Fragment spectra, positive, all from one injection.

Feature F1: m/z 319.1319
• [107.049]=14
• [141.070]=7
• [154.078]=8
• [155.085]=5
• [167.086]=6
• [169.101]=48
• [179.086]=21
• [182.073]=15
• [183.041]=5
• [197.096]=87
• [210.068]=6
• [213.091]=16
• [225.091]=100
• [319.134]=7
Tentative formulas, best first: C21H19O3+ (94% of fragment height); C16H20ClN4O+ (94% of fragment height); C13H23N2O5S+ (97% of fragment height). Assuming C21H19O3+: peaks explained: 225.091 C15H13O2+, 213.091 C14H13O2+, 197.096 C14H13O+, 179.086 C14H11+, 169.101 C13H13+, 167.086 C13H11+, 155.085 C12H11+, 141.070 C11H9+, 107.049 C7H7O+. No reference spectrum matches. tR 231 s.

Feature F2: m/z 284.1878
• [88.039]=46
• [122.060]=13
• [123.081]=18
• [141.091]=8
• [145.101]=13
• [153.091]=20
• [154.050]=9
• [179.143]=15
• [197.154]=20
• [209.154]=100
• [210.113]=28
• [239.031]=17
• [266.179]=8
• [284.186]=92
Ion formula probably C15H26NO4+. Estimated probability 0.82. tR 230 s.
Assigned peaks: 284.186 precursor; 210.113 C11H16NO3+; 209.154 C13H21O2+; 197.154 C12H21O2+; 179.143 C12H19O+; 154.050 C7H8NO3+; 153.091 C9H13O2+; 145.101 C11H13+; 141.091 C8H13O2+; 123.081 C8H11O+; 122.060 C7H8NO+; 88.039 C3H6NO2+

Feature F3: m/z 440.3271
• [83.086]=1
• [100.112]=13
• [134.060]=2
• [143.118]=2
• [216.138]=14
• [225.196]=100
Ion formula probably C27H42N3O2+. Estimated probability 0.54. tR 253 s.
Assigned peaks: 225.196 C13H25N2O+; 216.138 C14H18NO+; 100.112 C6H14N+

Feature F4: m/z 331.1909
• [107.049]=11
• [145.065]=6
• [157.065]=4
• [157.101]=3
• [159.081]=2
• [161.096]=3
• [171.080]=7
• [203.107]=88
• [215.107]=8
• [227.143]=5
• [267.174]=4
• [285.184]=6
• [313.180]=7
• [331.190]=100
[M+H]+ of C20H26O4; a weak lead is 15-Hydroxy-7-oxodehydroabietic acid, CC(C)(O)c1ccc2c(c1)C(=O)CC1C(C)(C(=O)O)CCCC21C or something close to it. Estimated probability 0.56. tR 238 s.
Ranked candidates for C20H26O4 [M+H]+: 15-Hydroxy-7-oxodehydroabietic acid, CC(C)(O)c1ccc2c(c1)C(=O)CC1C(C)(C(=O)O)CCCC21C: 0.39; other: 0.61
Assigned peaks: 331.190 precursor; 313.180 C20H25O3+; 285.184 C19H25O2+; 267.174 C19H23O+; 227.143 C16H19O+; 215.107 C14H15O2+; 203.107 C13H15O2+; 171.080 C12H11O+; 157.065 C11H9O+; 145.065 C10H9O+; 107.049 C7H7O+

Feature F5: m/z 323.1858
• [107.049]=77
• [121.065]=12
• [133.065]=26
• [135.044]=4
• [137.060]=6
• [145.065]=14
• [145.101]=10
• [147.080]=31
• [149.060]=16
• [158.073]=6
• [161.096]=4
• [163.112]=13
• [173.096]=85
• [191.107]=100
Ion C18H27O5+, likely [M+H]+ of C18H26O5; structure open. Estimated probability 0.78. tR 249 s.
Assigned peaks: 191.107 C12H15O2+; 173.096 C12H13O+; 163.112 C11H15O+; 149.060 C9H9O2+; 147.080 C10H11O+; 145.101 C11H13+; 145.065 C10H9O+; 137.060 C8H9O2+; 135.044 C8H7O2+; 133.065 C9H9O+; 121.065 C8H9O+; 107.049 C7H7O+

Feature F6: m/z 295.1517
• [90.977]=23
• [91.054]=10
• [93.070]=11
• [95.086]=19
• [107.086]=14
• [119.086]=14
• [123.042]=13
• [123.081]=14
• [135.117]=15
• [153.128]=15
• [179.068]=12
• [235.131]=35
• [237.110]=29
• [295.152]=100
Ion formula probably C14H24NaO5+. Estimated probability 0.59. tR 241 s.
Assigned peaks: 295.152 precursor; 237.110 C11H18NaO4+; 235.131 C12H20NaO3+; 179.068 C8H12NaO3+; 153.128 C10H17O+; 135.117 C10H15+; 123.081 C8H11O+; 123.042 C5H8NaO2+; 119.086 C9H11+; 107.086 C8H11+; 95.086 C7H11+; 93.070 C7H9+; 91.054 C7H7+

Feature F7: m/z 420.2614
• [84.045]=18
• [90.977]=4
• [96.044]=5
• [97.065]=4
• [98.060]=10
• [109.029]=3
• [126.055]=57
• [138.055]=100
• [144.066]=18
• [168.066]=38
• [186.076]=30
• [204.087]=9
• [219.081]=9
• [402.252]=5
Ion C20H38NO8+, likely [M+H]+ of C20H37NO8; structure open. Estimated probability 0.73. tR 246 s.
Ranked candidates for C20H37NO8 [M+H]+: CC(=O)N(C(=O)CCCCCCCCCCCO)C1C(O)OC(CO)C(O)C1O (in silico): 0.12; CC(=O)NC1C(OCCCCCCCCCCCC(=O)O)OC(CO)C(O)C1O (in silico): 0.03; other: 0.85
Assigned peaks: 219.081 C16H11O+; 204.087 C8H14NO5+; 186.076 C8H12NO4+; 168.066 C8H10NO3+; 144.066 C6H10NO3+; 138.055 C7H8NO2+; 126.055 C6H8NO2+; 98.060 C5H8NO+; 96.044 C5H6NO+; 84.045 C4H6NO+

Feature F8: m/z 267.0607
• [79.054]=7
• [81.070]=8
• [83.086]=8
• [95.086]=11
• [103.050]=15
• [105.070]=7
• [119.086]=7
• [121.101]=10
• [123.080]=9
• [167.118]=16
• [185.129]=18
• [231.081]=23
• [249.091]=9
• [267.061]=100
Low-mass fragments fit 105.070 C8H9+, 103.050 C3H7N2O2+, 81.070 C6H9+, 79.054 C6H7+. No confident formula. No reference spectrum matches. tR 238 s.

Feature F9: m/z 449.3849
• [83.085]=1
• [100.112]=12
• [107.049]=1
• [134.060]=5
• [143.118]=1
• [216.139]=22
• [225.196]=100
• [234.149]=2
The ion at 225.196 would be the monomer if this is a proton-bound dimer. Low-mass fragments fit 100.112 C6H14N+. Tentative formulas, best first: C26H49N4O2+ (100% of fragment height). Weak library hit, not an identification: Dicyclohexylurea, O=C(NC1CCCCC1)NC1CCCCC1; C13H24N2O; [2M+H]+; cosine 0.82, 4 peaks. tR 252 s.

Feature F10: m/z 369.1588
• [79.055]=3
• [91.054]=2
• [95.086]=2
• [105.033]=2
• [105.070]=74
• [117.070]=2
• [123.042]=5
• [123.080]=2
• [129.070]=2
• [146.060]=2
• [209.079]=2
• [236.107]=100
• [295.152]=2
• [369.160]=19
Ion formula probably C24H21N2O2+. Estimated probability 0.54. tR 252 s.
Ranked candidates for C24H20N2O2 [M+H]+: O=C1c2ccccc2CN1Cc1cccc(CN2Cc3ccccc3C2=O)c1: 0.35; other: 0.65
Assigned peaks: 369.160 precursor; 236.107 C16H14NO+; 105.070 C8H9+

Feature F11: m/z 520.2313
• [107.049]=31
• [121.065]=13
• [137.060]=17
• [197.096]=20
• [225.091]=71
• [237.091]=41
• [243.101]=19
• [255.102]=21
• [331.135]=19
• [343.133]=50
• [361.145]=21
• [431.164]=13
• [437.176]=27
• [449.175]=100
Ion formula probably C30H34NO7+. Estimated probability 0.53. tR 242 s.
Assigned peaks: 449.175 C30H25O4+; 437.176 C29H25O4+; 431.164 C30H23O3+; 361.145 C23H21O4+; 343.133 C23H19O3+; 331.135 C22H19O3+; 255.102 C16H15O3+; 243.101 C15H15O3+; 237.091 C16H13O2+; 225.091 C15H13O2+; 197.096 C14H13O+; 137.060 C8H9O2+; 121.065 C8H9O+; 107.049 C7H7O+

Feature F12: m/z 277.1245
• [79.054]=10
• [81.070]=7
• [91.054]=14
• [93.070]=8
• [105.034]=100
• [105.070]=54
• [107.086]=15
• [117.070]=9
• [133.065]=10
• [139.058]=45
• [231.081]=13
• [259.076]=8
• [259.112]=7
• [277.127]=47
Ion C16H21O2S+, likely [M+H]+ of C16H20O2S; structure open. Estimated probability 0.72. tR 232 s.
Assigned peaks: 277.127 precursor; 139.058 C8H11S+; 133.065 C9H9O+; 117.070 C9H9+; 107.086 C8H11+; 105.070 C8H9+; 105.034 C7H5O+; 93.070 C7H9+; 91.054 C7H7+; 81.070 C6H9+; 79.054 C6H7+

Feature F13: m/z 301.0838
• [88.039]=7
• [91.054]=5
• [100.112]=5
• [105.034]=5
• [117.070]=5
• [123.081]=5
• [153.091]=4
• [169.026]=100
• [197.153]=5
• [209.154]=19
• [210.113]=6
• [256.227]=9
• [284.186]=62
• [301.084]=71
Ion C18H14NaO3+, likely [M+Na]+ of C18H14O3; structure open. This ion alone may not settle the call. Estimated probability 0.81. tR 230 s.
Assigned peaks: 301.084 precursor; 169.026 C9H6NaO2+; 117.070 C9H9+; 105.034 C7H5O+; 91.054 C7H7+

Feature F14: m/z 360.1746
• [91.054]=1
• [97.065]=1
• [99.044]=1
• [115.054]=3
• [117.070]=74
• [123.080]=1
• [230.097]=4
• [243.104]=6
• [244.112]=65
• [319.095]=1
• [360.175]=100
Ion C27H22N+, likely [M+H]+ of C27H21N; structure open. Estimated probability 0.74. tR 240 s.
Assigned peaks: 360.175 precursor; 244.112 C18H14N+; 230.097 C17H12N+; 117.070 C9H9+

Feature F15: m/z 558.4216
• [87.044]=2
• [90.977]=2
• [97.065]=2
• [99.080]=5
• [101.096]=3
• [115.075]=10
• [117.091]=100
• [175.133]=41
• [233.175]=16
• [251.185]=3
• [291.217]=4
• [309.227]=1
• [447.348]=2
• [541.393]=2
Tentatively PPG (9), CC(O)COC(C)COC(C)COC(C)COC(C)COC(C)COC(C)COC(C)COC(C)CO (C27H56O10, [M+NH4]+). Estimated probability 0.67. tR 250 s.
Ranked candidates for C27H56O10 [M+NH4]+: PPG (9), CC(O)COC(C)COC(C)COC(C)COC(C)COC(C)COC(C)COC(C)COC(C)CO: 0.67; other: 0.33
Assigned peaks: 233.175 C12H25O4+; 175.133 C9H19O3+; 117.091 C6H13O2+; 115.075 C6H11O2+; 99.080 C6H11O+

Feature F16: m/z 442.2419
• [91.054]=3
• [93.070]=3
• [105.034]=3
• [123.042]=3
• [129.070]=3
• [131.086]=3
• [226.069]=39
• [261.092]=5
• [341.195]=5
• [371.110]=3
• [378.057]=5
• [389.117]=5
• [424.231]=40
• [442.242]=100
Ion formula probably C20H37NNaO8+. This ion alone may not settle the call. Estimated probability 0.72. tR 247 s.
Assigned peaks: 442.242 precursor; 424.231 C20H35NNaO7+; 226.069 C8H13NNaO5+; 131.086 C10H11+; 129.070 C10H9+; 123.042 C5H8NaO2+; 105.034 C7H5O+; 93.070 C7H9+; 91.054 C7H7+

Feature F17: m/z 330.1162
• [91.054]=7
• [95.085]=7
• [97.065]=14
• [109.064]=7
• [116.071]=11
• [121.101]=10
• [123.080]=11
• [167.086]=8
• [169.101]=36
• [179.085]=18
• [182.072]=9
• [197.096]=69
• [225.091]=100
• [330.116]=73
Ion formula probably C18H20NO3S+. Estimated probability 0.84. tR 236 s.
Assigned peaks: 330.116 precursor; 225.091 C15H13O2+; 197.096 C14H13O+; 179.085 C14H11+; 169.101 C13H13+; 167.086 C13H11+; 123.080 C8H11O+; 121.101 C9H13+; 116.071 C5H10NO2+; 109.064 C7H9O+; 97.065 C6H9O+; 95.085 C7H11+; 91.054 C7H7+

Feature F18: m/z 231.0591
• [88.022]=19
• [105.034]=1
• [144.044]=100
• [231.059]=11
Tentatively 3-(4,5-dihydro-1,3-thiazole-2-carbonyl)-1H-indole, O=C(C1=NCCS1)c1c[nH]c2ccccc12 (C12H10N2OS, [M+H]+). Likely class: Indoles and derivatives. Estimated probability 0.55. tR 231 s.
Ranked candidates for C12H10N2OS [M+H]+: 3-(4,5-dihydro-1,3-thiazole-2-carbonyl)-1H-indole, O=C(C1=NCCS1)c1c[nH]c2ccccc12: 0.55; other: 0.45
Assigned peaks: 231.059 precursor; 144.044 C9H6NO+; 88.022 C3H6NS+

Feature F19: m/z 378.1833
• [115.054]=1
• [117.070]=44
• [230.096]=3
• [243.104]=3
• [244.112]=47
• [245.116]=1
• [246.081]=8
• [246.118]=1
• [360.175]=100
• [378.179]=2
Low-mass fragments fit 117.070 C9H9+. Tentative formulas, best first: C19H28N3O3S+ (100% of fragment height). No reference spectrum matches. tR 241 s.

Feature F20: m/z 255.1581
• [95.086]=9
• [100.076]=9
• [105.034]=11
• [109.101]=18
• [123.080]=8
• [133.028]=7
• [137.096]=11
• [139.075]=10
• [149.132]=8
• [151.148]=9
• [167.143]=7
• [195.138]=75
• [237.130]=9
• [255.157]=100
Losses from the precursor: C2H4O2 to 195.138, C6H10O4 to 109.101. Low-mass fragments fit 151.148 C11H19+, 149.132 C11H17+, 137.096 C9H13O+, 109.101 C8H13+, 95.086 C7H11+. No confident formula. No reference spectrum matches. tR 253 s.

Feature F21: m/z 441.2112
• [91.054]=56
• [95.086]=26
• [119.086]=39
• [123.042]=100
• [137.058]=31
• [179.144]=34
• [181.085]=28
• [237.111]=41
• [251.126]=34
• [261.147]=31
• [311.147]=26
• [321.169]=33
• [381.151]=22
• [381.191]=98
Ion C20H34NaO9+, likely [M+Na]+ of C20H34O9; structure open. A better scan would help confirm this. Estimated probability 0.79. tR 234 s.
Assigned peaks: 381.151 C17H26NaO8+; 311.147 C14H24NaO6+; 261.147 C14H22NaO3+; 251.126 C12H20NaO4+; 237.111 C11H18NaO4+; 181.085 C8H14NaO3+; 179.144 C12H19O+; 137.058 C6H10NaO2+; 123.042 C5H8NaO2+; 119.086 C9H11+; 95.086 C7H11+; 91.054 C7H7+

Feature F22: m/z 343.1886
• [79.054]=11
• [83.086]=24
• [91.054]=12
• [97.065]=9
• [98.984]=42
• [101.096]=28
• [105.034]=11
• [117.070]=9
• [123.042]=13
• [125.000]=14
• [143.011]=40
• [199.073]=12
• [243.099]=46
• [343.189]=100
Ion formula probably C21H27O4+. Estimated probability 0.64. tR 244 s.
Assigned peaks: 343.189 precursor; 117.070 C9H9+; 105.034 C7H5O+; 101.096 C6H13O+; 97.065 C6H9O+; 91.054 C7H7+; 83.086 C6H11+; 79.054 C6H7+

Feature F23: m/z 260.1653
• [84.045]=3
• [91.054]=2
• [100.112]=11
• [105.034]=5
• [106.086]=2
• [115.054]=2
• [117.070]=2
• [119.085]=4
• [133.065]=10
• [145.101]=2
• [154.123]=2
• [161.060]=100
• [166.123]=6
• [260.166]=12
Ion formula probably C16H22NO2+. Estimated probability 0.63. tR 249 s.
Assigned peaks: 260.166 precursor; 166.123 C10H16NO+; 161.060 C10H9O2+; 133.065 C9H9O+; 119.085 C9H11+; 105.034 C7H5O+; 100.112 C6H14N+

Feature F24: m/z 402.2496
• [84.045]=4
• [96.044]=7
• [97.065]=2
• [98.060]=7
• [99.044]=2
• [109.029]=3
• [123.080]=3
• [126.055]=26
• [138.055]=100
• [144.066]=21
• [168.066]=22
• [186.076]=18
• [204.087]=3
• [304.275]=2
Ion C20H36NO7+, likely [M+H]+ of C20H35NO7; structure open. Likely class: Organooxygen compounds. Estimated probability 0.79. tR 245 s.
Assigned peaks: 186.076 C8H12NO4+; 168.066 C8H10NO3+; 144.066 C6H10NO3+; 138.055 C7H8NO2+; 126.055 C6H8NO2+; 98.060 C5H8NO+; 96.044 C5H6NO+; 84.045 C4H6NO+

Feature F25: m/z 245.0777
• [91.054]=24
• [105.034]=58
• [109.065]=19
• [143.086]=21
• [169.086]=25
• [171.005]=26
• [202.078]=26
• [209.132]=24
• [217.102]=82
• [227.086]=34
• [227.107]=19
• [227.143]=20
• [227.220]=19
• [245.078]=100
Ion formula probably C12H14NaO4+. This spectrum alone may not be enough to confirm it. Estimated probability 0.66. tR 238 s.
Assigned peaks: 245.078 precursor; 169.086 C9H13O3+; 143.086 C11H11+; 109.065 C7H9O+; 105.034 C7H5O+; 91.054 C7H7+

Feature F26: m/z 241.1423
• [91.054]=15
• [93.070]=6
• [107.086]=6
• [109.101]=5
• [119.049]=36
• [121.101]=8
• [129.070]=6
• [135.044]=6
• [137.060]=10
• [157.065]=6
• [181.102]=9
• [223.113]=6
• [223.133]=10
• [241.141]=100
Losses from the precursor: H2O to 223.133, C5H8O4 to 109.101. Tentative formulas, best first: C13H21O4+ (73% of fragment height). Top candidate: [M+H]+ of C13H20O4. Assuming C13H21O4+: assigned ions: 223.133 C13H19O3+, 157.065 C11H9O+, 137.060 C8H9O2+, 129.070 C10H9+, 121.101 C9H13+, 119.049 C8H7O+, 109.101 C8H13+, 107.086 C8H11+, 93.070 C7H9+, 91.054 C7H7+. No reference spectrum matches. tR 236 s.

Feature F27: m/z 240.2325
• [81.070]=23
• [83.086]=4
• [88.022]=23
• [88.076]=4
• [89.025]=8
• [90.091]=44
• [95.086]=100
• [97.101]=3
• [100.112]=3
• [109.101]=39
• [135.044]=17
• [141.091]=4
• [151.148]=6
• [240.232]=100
Ion C15H30NO+, likely [M+H]+ of C15H29NO; structure open. Estimated probability 0.78. tR 242 s.
Assigned peaks: 240.232 precursor; 151.148 C11H19+; 109.101 C8H13+; 95.086 C7H11+; 90.091 C4H12NO+; 83.086 C6H11+; 81.070 C6H9+

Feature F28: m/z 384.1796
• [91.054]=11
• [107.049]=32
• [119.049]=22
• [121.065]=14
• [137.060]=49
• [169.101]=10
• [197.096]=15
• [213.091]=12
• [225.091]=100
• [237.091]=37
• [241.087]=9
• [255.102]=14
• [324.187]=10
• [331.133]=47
[M+NH4]+ of C22H22O5; a weak lead is 2,6-bis[[2-hydroxy-3-(hydroxymethyl)phenyl]methyl]phenol, OCc1cccc(Cc2cccc(Cc3cccc(CO)c3O)c2O)c1O or something close to it. Estimated probability 0.51. tR 247 s.
Ranked candidates for C22H22O5 [M+NH4]+: 2,6-bis[[2-hydroxy-3-(hydroxymethyl)phenyl]methyl]phenol, OCc1cccc(Cc2cccc(Cc3cccc(CO)c3O)c2O)c1O: 0.27; other: 0.73
Assigned peaks: 331.133 C22H19O3+; 255.102 C16H15O3+; 241.087 C15H13O3+; 237.091 C16H13O2+; 225.091 C15H13O2+; 213.091 C14H13O2+; 197.096 C14H13O+; 169.101 C13H13+; 137.060 C8H9O2+; 121.065 C8H9O+; 119.049 C8H7O+; 107.049 C7H7O+; 91.054 C7H7+

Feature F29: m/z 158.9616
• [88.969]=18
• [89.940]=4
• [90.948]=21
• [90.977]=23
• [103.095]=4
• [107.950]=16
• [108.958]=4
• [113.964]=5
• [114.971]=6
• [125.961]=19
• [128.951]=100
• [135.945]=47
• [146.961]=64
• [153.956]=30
Likely inorganic or metal-containing ion. Estimated probability 0.80. tR 241 s.

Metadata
Sample origin: Marinobacter
Mass spectrometer: Q Exactive
Preparation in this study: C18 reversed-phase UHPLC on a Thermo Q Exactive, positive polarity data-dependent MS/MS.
Project: Bacterial inhibitory zone exp 20190118
Keywords: bacteria
MassIVE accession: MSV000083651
